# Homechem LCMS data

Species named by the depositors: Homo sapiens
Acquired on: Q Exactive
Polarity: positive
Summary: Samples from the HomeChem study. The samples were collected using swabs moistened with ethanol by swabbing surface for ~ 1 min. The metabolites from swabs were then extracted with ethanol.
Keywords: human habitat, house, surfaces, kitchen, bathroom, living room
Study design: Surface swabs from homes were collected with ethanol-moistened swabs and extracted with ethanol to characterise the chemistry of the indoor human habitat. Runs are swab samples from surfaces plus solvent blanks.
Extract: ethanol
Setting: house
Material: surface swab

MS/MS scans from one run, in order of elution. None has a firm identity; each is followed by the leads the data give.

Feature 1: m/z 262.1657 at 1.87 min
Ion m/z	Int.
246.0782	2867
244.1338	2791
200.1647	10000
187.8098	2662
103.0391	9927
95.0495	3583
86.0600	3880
Ion formula C12H24NO5+; adduct and structure open. This scan alone may not settle the call.
Peak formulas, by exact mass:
200.1647: C11H22NO2+
103.0391: C4H7O3+
95.0495: C6H7O+
86.0600: C4H8NO+

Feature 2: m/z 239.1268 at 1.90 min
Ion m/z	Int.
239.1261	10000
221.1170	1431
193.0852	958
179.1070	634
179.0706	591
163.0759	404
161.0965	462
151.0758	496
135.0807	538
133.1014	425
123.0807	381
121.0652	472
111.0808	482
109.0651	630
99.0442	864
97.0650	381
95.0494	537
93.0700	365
Precursor loses H2O to 221.1170, C2H6O to 193.0852. Fragments with one fitting formula: 121.0652 C8H9O+, 111.0808 C7H11O+, 93.0700 C7H9+. No formula scored well. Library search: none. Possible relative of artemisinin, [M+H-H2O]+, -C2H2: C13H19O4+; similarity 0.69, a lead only.

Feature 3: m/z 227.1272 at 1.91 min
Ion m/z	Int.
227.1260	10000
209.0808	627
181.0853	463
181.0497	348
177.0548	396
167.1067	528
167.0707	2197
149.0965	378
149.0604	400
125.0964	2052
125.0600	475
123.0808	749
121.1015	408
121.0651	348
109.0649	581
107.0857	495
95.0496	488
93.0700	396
Precursor loses C2H6O to 181.0853, C2H4O2 to 167.1067. Ranked ion formulas (unconfirmed): C12H19O4+ (score 0.84, explains 87%). Under C12H19O4+: assigned ions: 181.0853 C10H13O3+, 167.1067 C10H15O2+, 167.0707 C9H11O3+, 149.0965 C10H13O+, 149.0604 C9H9O2+, 125.0600 C7H9O2+, 121.0651 C8H9O+, 109.0649 C7H9O+, 107.0857 C8H11+, 95.0496 C6H7O+, 93.0700 C7H9+. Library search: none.

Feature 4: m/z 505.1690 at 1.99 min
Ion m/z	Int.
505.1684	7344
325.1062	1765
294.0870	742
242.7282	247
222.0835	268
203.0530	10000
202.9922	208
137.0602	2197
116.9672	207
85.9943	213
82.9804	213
Tentatively Hovetrichoside A, COc1cc(C(CO)C(OC2OC(CO)C(O)C(O)C2O)c2ccc(O)c(OC)c2)ccc1O or a related isomer (C23H30O11, [M+Na]+). Likely class: Stilbenes.
Candidates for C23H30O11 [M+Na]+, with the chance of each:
Hovetrichoside A, COc1cc(C(CO)C(OC2OC(CO)C(O)C(O)C2O)c2ccc(O)c(OC)c2)ccc1O, p=0.60
something else, p=0.40
Peak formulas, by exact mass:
505.1684: precursor
325.1062: C17H18NaO5+
203.0530: C6H12NaO6+
137.0602: C8H9O2+

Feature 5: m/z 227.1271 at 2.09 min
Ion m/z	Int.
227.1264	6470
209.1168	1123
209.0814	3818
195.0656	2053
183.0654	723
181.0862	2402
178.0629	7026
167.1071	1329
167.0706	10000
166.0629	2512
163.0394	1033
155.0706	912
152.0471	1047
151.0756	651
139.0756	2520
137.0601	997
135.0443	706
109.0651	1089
Precursor loses H2O to 209.1168, C2H6O to 181.0862. No formula scored well. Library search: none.

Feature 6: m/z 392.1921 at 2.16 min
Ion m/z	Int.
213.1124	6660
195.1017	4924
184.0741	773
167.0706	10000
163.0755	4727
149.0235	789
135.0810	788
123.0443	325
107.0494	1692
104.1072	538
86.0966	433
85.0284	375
Tentatively Dihydrosyringin, COc1cc(CCCO)cc(OC)c1OC1OC(CO)C(O)C(O)C1O or a related isomer (C17H26O9, [M+NH4]+). Likely class: Organooxygen compounds.
Candidates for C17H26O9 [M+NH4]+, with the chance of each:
Dihydrosyringin, COc1cc(CCCO)cc(OC)c1OC1OC(CO)C(O)C(O)C1O, p=0.60
something else, p=0.40
Peak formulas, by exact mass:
213.1124: C11H17O4+
195.1017: C11H15O3+
167.0706: C9H11O3+
163.0755: C10H11O2+
149.0235: C8H5O3+
107.0494: C7H7O+

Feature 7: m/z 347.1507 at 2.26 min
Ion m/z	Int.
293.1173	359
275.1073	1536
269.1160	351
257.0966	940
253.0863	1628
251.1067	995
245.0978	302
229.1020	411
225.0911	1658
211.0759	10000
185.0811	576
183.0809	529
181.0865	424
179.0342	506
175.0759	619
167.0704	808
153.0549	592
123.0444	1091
Tentatively Oc1ccc2cc1-c1cc(ccc1O)CC(O)C(O)CC(O)C(O)C2 or a related isomer (C19H22O6, [M+H]+).
Candidates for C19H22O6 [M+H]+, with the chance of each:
Oc1ccc2cc1-c1cc(ccc1O)CC(O)C(O)CC(O)C(O)C2, p=0.35
Oc1ccc2cc1-c1cc(ccc1O)CC(O)C(O)C(O)CC(O)C2, p=0.08
something else, p=0.57
Peak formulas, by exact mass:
275.1073: C19H15O2+
257.0966: C19H13O+
253.0863: C16H13O3+
251.1067: C17H15O2+
229.1020: C18H13+
225.0911: C15H13O2+
211.0759: C14H11O2+
185.0811: C9H13O4+
183.0809: C13H11O+
181.0865: C10H13O3+
179.0342: C9H7O4+
175.0759: C11H11O2+
167.0704: C9H11O3+
153.0549: C8H9O3+
123.0444: C7H7O2+

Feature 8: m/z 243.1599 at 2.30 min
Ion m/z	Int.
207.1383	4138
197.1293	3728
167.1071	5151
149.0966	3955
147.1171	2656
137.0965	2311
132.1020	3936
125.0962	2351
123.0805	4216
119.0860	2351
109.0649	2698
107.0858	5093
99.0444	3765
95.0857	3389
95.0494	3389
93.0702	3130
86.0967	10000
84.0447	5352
Precursor loses 2 H2O to 207.1383. Fragments with one fitting formula: 137.0965 C9H13O+, 107.0858 C8H11+, 99.0444 C5H7O2+, 95.0857 C7H11+, 93.0702 C7H9+, 86.0967 C5H12N+. No formula scored well. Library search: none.
